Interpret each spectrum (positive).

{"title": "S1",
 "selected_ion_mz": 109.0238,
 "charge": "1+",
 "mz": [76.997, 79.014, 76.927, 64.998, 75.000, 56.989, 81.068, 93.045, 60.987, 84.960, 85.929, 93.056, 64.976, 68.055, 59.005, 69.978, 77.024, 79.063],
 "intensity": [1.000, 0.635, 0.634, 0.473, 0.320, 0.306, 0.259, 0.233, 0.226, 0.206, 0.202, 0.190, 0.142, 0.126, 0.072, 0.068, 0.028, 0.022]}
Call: Mass differences fit CH2O to 79.014, CH4O to 76.997. RT = 18.1 min

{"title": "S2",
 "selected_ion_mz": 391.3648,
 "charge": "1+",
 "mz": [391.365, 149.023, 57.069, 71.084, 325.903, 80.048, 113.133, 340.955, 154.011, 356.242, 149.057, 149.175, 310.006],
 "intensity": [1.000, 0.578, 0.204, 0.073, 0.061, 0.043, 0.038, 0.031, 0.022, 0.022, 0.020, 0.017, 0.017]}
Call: Ion formula probably C23H48N2NaO+. Another ion of the same compound would help confirm this. RT = 18.1 min

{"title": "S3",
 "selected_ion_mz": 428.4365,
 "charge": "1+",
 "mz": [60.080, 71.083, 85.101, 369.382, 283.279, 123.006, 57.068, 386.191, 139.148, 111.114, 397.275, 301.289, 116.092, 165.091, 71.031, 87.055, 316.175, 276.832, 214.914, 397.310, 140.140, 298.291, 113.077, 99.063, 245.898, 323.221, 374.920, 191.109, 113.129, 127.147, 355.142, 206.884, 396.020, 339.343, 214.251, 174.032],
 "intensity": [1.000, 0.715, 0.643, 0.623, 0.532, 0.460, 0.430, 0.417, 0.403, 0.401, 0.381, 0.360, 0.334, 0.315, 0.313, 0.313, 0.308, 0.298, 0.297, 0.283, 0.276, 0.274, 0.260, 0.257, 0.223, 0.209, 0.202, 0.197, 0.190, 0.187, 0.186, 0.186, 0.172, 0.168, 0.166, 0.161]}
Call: Unknown. RT = 18.1 min

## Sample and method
Sample origin: Mus musculus
MS platform: 6545 Q-TOF LC/MS
Study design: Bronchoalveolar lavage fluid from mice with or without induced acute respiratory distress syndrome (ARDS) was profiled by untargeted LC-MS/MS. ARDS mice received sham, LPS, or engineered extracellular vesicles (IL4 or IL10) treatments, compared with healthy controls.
Extract: chloroform-methanol-water (1:3:1)
Treatment: ARDS, LPS
Material: bronchoalveolar lavage fluid
Health: ARDS
Latitude and longitude as deposited: 40.00 N, 83.02 W
Title: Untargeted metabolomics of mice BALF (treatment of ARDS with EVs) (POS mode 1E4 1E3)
